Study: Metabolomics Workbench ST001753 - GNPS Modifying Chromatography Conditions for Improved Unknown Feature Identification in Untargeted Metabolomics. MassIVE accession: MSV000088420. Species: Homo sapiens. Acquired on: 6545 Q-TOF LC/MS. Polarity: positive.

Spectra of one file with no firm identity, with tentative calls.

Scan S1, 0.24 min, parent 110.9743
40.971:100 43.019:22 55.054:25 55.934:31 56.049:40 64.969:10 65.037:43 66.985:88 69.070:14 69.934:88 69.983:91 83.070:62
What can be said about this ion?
Neutral losses: CO2 to 66.985, CH2O2 to 64.969. No confident formula. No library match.

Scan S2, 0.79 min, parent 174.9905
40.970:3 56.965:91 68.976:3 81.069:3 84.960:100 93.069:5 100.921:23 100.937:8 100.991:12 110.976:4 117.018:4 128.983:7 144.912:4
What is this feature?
Likely calcium adduct ion: CaC4H7O5+. (p = 0.93)

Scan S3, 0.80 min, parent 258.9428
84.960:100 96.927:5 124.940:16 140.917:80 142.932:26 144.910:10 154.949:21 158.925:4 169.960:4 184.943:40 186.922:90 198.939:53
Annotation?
Reads as inorganic or metal-containing ion. (p = 0.80)

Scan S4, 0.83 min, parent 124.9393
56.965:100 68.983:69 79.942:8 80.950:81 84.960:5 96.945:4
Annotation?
Reads as inorganic or metal-containing ion. (p = 0.80)

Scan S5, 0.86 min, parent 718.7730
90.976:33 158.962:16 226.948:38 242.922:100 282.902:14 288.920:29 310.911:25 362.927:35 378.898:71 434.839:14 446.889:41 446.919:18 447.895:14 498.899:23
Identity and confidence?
Tentative composition C17H7BrCl2KO20+. (p = 0.54)

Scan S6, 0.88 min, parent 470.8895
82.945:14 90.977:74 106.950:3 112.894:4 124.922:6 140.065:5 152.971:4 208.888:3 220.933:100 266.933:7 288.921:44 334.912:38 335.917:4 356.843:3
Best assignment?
Reads as inorganic or metal-containing ion. (p = 0.80)

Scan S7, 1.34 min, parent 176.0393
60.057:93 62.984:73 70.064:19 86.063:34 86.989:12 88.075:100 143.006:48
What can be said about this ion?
Small ions: 88.075 C4H10NO+. No confident formula. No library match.

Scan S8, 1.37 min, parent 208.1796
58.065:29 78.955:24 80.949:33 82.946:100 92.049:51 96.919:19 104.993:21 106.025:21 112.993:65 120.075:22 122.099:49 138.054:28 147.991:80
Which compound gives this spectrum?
Small ions: 92.049 C6H6N+, 58.065 C3H8N+. No confident formula. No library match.

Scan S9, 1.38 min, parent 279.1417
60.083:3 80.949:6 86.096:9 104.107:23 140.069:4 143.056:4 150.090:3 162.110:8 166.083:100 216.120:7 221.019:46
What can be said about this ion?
Small ions: 104.107 C5H14NO+, 86.096 C5H12N+. Commonly read as 104.107 (choline), though other structures fit. No confident formula. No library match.

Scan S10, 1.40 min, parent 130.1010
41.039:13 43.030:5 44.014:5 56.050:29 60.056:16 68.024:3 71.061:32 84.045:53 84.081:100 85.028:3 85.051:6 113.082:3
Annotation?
No confident formula. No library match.

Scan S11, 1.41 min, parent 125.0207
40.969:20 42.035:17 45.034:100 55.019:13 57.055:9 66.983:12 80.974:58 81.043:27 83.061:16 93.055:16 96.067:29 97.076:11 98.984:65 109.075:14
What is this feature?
Small ions: 45.034 C2H5O+. No confident formula. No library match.

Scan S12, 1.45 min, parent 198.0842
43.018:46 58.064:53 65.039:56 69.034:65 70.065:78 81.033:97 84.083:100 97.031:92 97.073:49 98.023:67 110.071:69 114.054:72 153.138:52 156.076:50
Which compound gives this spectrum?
Small ions: 70.065 C4H8N+, 69.034 C4H5O+, 58.064 C3H8N+, 43.018 C2H3O+. Commonly read as 70.065 (proline immonium), though other structures fit. No confident formula. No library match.

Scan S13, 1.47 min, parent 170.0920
44.050:25[C2H6N+ (loss of C5H6N2O2)] 56.033:8 56.050:11[C3H6N+ (loss of C4H6N2O2)] 56.965:9 71.044:19 80.049:6[C5H6N+ (loss of C2H6N2O2)] 82.063:15 93.044:6[C5H5N2+ (loss of C2H7NO2)] 96.069:100 97.076:15[C5H9N2+ (loss of C2H3NO2)] 98.096:6[C6H12N+ (loss of CN2O2)] 109.077:53[C6H9N2+ (loss of CH3NO2)] 124.087:58[C6H10N3+ (loss of CH2O2)] 125.071:10[C6H9N2O+ (loss of CH3NO)]
Best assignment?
[M+H]+ of C7H11N3O2; best candidate, uncertain: 3-methylhistidine, Cn1cncc1CC(N)C(=O)O. (p = 0.56).
Candidates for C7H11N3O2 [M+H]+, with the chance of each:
- 3-methylhistidine, Cn1cncc1CC(N)C(=O)O: 56%
- 1-Methyl-L-histidine, Cn1cnc(CC(N)C(=O)O)c1: 19%
- not listed: 25%

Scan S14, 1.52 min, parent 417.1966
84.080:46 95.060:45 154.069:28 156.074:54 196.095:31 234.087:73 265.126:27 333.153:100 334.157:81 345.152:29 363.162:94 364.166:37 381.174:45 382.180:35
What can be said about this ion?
Neutral losses: 2 H2O to 381.174, 3 H2O to 363.162. Small ions: 95.060 C5H7N2+, 84.080 C5H10N+. Commonly read as 84.080 (lysine or pipecolate immonium), though other structures fit. No confident formula. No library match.

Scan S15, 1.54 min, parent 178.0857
96.044:4[C5H6NO+ (loss of C5H6O)] 102.093:1 121.087:7 121.109:1 122.094:3 132.044:4[C8H6NO+ (loss of C2H6O)] 133.089:26 134.097:13[C9H12N+ (loss of CO2)] 135.092:2 150.055:5[C8H8NO2+ (loss of C2H4)] 160.071:2 176.075:5 178.086:100[precursor]
Which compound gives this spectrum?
Ion C10H12NO2+, likely [M+H]+ of C10H11NO2; structure open. (p = 0.80).
Candidates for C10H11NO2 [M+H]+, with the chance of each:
- (5-ethenyl-2-bicyclo[4.1.0]hepta-2,4-dienyl)carbamic acid, C=CC1=CC=C(NC(=O)O)C2CC12: 11%
- 2-(4-cyclopropyl-3-pyridinyl)acetic acid, O=C(O)Cc1cnccc1C1CC1: 10%
- 2-(5-cyclopropyl-3-pyridinyl)acetic acid, O=C(O)Cc1cncc(C2CC2)c1: 6%
- C=C(C(=O)O)c1ccnc(CC)c1 (in silico): 4%
- not listed: 69%

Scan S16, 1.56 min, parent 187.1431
56.050:11[C3H6N+ (loss of C6H13NO2)] 58.066:100[C3H8N+ (loss of C6H11NO2)] 68.058:16 70.066:30[C4H8N+ (loss of C5H11NO2)] 72.081:17[C4H10N+ (loss of C5H9NO2)] 86.098:12 97.076:23[C5H9N2+ (loss of C4H10O2)] 102.056:16 112.099:23 127.097:28 141.137:26 142.122:13[C8H16NO+ (loss of CH3NO)] 169.104:52 187.145:34[precursor]
Best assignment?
Tentative composition C9H19N2O2+. (p = 0.57)

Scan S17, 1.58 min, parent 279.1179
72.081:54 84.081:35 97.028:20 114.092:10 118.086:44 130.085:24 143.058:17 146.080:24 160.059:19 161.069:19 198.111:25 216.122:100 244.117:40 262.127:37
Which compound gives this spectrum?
Small ions: 146.080 C6H12NO3+, 118.086 C5H12NO2+, 114.092 C6H12NO+, 84.081 C5H10N+, 72.081 C4H10N+. Commonly read as 84.081 (lysine or pipecolate immonium), though other structures fit. Candidate ion formulas, none certain: C10H19N2O7+ (score 0.16, explains 81%). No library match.

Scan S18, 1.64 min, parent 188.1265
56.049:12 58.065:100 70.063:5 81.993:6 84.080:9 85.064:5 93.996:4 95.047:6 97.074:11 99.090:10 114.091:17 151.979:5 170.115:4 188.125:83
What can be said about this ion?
Small ions: 84.080 C5H10N+, 58.065 C3H8N+, 56.049 C3H6N+. No confident formula. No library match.

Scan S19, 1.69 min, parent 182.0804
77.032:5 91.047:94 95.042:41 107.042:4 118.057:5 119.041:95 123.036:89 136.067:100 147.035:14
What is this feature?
The ion is C9H12NO3+. Some main peaks are unassigned, so the spectrum may be mixed.

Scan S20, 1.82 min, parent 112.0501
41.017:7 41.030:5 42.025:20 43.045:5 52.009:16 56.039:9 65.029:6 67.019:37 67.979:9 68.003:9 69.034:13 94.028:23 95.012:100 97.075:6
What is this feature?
Small ions: 69.034 C4H5O+, 67.019 C4H3O+. Candidate ion formulas, none certain: C4H6N3O+ (score 0.10, explains 36%). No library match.

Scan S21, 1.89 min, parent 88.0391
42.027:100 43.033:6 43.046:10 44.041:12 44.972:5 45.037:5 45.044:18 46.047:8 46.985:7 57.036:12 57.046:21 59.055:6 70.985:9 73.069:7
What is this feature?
Tentative composition C3H6NO2+. Some main peaks are unassigned, so the spectrum may be mixed.

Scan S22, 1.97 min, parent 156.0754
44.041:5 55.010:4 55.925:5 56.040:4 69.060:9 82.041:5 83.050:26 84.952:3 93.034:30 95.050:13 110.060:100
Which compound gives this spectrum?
No confident formula. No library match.

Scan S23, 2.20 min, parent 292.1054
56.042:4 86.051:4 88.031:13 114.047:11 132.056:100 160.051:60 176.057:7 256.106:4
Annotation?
No confident formula. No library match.

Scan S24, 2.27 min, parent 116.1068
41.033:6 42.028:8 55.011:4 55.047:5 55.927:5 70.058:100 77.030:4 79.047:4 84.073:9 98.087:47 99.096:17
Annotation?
The ion is C6H14NO+. Some main peaks are unassigned, so the spectrum may be mixed.

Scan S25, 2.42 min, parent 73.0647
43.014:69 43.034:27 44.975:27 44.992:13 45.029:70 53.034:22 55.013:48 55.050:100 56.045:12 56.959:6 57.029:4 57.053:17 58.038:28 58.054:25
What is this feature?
Tentative composition C4H9O+. This spectrum alone may not be enough to confirm it. Some main peaks are unassigned, so the spectrum may be mixed.

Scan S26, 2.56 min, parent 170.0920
40.969:8 54.033:7[C3H4N+ (loss of C4H8N2O2)] 56.964:34 68.047:8 70.064:40[C4H8N+ (loss of C3H4N2O2)] 84.959:8 95.057:12 96.064:23 96.078:19 100.075:100[C5H10NO+ (loss of C2H2N2O)] 108.012:9 110.095:6 124.110:20 142.097:7[C6H12N3O+ (loss of CO)]
What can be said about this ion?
Ion C7H12N3O2+, likely [M+H]+ of C7H11N3O2; structure open. (p = 0.79)

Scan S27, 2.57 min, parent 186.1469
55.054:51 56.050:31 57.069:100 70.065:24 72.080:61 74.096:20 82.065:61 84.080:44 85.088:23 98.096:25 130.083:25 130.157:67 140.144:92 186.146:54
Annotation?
Neutral losses: C4H8 to 130.083. Small ions: 98.096 C6H12N+, 84.080 C5H10N+, 74.096 C4H12N+, 72.080 C4H10N+, 70.065 C4H8N+, 57.069 C4H9+, 55.054 C4H7+. Commonly read as 84.080 (lysine or pipecolate immonium), 70.065 (proline immonium), though other structures fit. No confident formula. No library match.

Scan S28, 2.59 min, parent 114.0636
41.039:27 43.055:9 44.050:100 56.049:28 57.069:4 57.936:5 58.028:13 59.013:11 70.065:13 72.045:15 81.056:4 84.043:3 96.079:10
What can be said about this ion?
Small ions: 44.050 C2H6N+. No confident formula. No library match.

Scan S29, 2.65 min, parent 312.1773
56.049:25[C3H6N+] 80.946:23 110.072:100[C5H8N3+] 112.083:16 116.070:21[C5H10NO2+ (loss of C7H12N6O)] 140.078:20 156.074:25 165.095:24 175.118:98 176.062:25 209.974:17 218.089:16 248.088:20 312.175:44[precursor]
What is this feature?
Ion C12H22N7O3+, likely [M+H]+ of C12H21N7O3; structure open. (p = 0.74).
Candidates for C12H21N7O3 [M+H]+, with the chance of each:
- histidylarginine, NC(N)=NCCCC(NC(=O)C(N)Cc1cnc[nH]1)C(=O)O: 38%
- arginylhistidine, N=C(N)NCCCC(N)C(=O)NC(Cc1cnc[nH]1)C(=O)O: 10%
- not listed: 52%
